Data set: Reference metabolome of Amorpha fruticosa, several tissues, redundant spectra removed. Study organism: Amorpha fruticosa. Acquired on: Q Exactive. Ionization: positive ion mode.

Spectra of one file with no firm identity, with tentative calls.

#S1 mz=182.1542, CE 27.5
58.0297	37 [C2H4NO+ loss of C9H16]
67.0551	26 [C5H7+ loss of C6H13NO]
69.0707	63 [C5H9+ loss of C6H11NO]
81.0706	22 [C6H9+ loss of C5H11NO]
107.0860	20 [C8H11+ loss of C3H9NO]
109.1017	46 [C8H13+ loss of C3H7NO]
133.1014	29 [C10H13+ loss of CH7NO]
135.1171	23 [C10H15+ loss of CH5NO]
138.1281	24 [C9H16N+ loss of C2H4O]
182.1542	100 [C11H20NO+ (precursor)]
Annotation?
Ion C11H20NO+, likely [M+H]+ of C11H19NO; structure open.

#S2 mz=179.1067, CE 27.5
55.0187	14 [C3H3O+ loss of C8H12O]
81.0706	48 [C6H9+ loss of C5H6O2]
91.0548	21 [C7H7+ loss of C4H8O2]
105.0703	33 [C8H9+ loss of C3H6O2]
107.0860	17 [C8H11+ loss of C3H4O2]
109.0652	19 [C7H9O+ loss of C4H6O]
133.1013	36 [C10H13+ loss of CH2O2]
137.0598	100 [C8H9O2+ loss of C3H6]
161.0961	21 [C11H13O+ loss of H2O]
179.1068	33 [C11H15O2+ (precursor)]
What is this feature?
Ion C11H15O2+, likely [M+H]+ of C11H14O2; structure open.

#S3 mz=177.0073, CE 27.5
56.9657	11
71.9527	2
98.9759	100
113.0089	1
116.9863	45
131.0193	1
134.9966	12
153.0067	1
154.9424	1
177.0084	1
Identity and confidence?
Probably not a sample metabolite as such: calcium adduct ion, CaC4H9O5+.

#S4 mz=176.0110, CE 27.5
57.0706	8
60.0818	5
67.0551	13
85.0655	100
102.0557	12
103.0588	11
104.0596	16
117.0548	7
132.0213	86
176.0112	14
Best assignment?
Losses from the precursor: CO2 to 132.0213. No confident formula. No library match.

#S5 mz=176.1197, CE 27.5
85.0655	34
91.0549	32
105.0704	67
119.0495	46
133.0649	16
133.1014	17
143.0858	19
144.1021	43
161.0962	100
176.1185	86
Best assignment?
Fragments with one fitting formula: 133.1014 C10H13+, 105.0704 C8H9+. No confident formula. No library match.

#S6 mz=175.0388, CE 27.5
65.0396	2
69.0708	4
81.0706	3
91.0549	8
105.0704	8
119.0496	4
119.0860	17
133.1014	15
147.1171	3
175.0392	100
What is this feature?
Ion formula C10H7O3+; adduct and structure open.

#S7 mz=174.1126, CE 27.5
56.0503	2 [C3H6N+ loss of C5H10O3]
72.0815	1
83.0498	5 [C5H7O+ loss of C3H9NO2]
96.0813	2 [C6H10N+ loss of C2H6O3]
98.0972	2 [C6H12N+ loss of C2H4O3]
101.0602	3 [C5H9O2+ loss of C3H7NO]
102.0555	38 [C4H8NO2+ loss of C4H8O]
102.0918	5 [C5H12NO+ loss of C3H4O2]
128.1072	9 [C7H14NO+ loss of CH2O2]
174.1127	100 [C8H16NO3+ (precursor)]
Identity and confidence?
Ion C8H16NO3+, likely [M+H]+ of C8H15NO3; structure open.

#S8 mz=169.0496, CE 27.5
55.0188	1
68.9979	3
97.0291	1
98.0369	2
109.0292	1
111.0081	27 [C5H3O3+ loss of C3H6O]
126.0314	33 [C6H6O3+•]
141.0547	100 [C7H9O3+ loss of CO]
142.0579	2
169.0497	42 [C8H9O4+ (precursor)]
Identity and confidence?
[M+H]+ of C8H8O4; best candidate, uncertain: 2,6-Dimethoxyquinone, COC1=CC(=O)C=C(OC)C1=O. Likely class: Organooxygen compounds.
Structure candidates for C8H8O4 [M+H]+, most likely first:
- 2,6-Dimethoxyquinone, COC1=CC(=O)C=C(OC)C1=O, p=58%
- 2,5-Dimethoxy-1,4-benzoquinone, COC1=CC(=O)C(OC)=CC1=O, p=14%
- 4,5-dimethoxycyclohexa-3,5-diene-1,2-dione, COC1=CC(=O)C(=O)C=C1OC, p=5%
- 3,5-dimethoxycyclohexa-3,5-diene-1,2-dione, COC1=CC(=O)C(=O)C(OC)=C1, p=4%
- none of these, p=19%

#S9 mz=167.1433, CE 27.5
55.0551	84 [C4H7+ loss of C7H12O]
69.0707	30 [C5H9+ loss of C6H10O]
79.0549	26 [C6H7+ loss of C5H12O]
83.0499	100 [C5H7O+ loss of C6H12]
83.0863	32 [C6H11+ loss of C5H8O]
93.0705	44 [C7H9+ loss of C4H10O]
107.0860	42 [C8H11+ loss of C3H8O]
111.0809	27 [C7H11O+ loss of C4H8]
121.1015	49 [C9H13+ loss of C2H6O]
167.1433	37 [C11H19O+ (precursor)]
Best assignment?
Ion C11H19O+, likely [M+H]+ of C11H18O; structure open.
Structure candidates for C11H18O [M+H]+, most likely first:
- 2,4-Undecadienal, CCCCCCC=CC=CC=O, p=43%
- undec-4-en-1-yn-3-ol, C#CC(O)C=CCCCCCC, p=11%
- none of these, p=46%

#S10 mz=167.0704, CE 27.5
55.0551	14 [C4H7+ loss of C5H4O3]
78.0472	12 [C6H6+•]
79.0550	11 [C6H7+ loss of C3H4O3]
83.0499	17 [C5H7O+ loss of C4H4O2]
93.0706	14 [C7H9+ loss of C2H2O3]
121.0288	24 [C7H5O2+ loss of C2H6O]
121.0650	8 [C8H9O+ loss of CH2O2]
123.0444	19 [C7H7O2+ loss of C2H4O]
149.0601	9 [C9H9O2+ loss of H2O]
167.0705	100 [C9H11O3+ (precursor)]
What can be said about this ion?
Ion formula probably C9H11O3+. The call may need more than this one scan.

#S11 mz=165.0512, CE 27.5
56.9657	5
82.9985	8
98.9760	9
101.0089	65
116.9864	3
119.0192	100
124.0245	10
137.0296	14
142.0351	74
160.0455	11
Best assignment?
Probably not a sample metabolite as such: magnesium adduct ion, MgC6H9N2O2+.

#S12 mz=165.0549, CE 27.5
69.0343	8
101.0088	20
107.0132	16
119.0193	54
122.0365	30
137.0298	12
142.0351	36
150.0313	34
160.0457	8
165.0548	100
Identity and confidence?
Ion formula C9H9O3+; adduct and structure open.

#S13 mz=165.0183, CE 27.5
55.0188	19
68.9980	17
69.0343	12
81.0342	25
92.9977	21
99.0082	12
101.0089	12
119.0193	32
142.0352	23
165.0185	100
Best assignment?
Fragments with one fitting formula: 99.0082 C4H3O3+. No confident formula. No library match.

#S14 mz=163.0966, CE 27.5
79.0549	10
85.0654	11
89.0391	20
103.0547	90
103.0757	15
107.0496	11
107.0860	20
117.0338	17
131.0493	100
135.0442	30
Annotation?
Ion C7H15O4+, likely [M+H]+ of C7H14O4; structure open. Some main peaks are unassigned, so the spectrum may be mixed.

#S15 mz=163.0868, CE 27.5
56.9657	16
89.0392	4 [C7H5+ loss of C2H6N2O]
98.9759	7
102.9687	8
107.0496	9 [C7H7O+ loss of C2H4N2]
120.9791	4
133.0762	17 [C8H9N2+ loss of CH2O]
135.0442	7
145.0761	18 [C9H9N2+ loss of H2O]
163.0867	100 [C9H11N2O+ (precursor)]
Best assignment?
Ion C9H11N2O+, likely [M+H]+ of C9H10N2O; structure open.
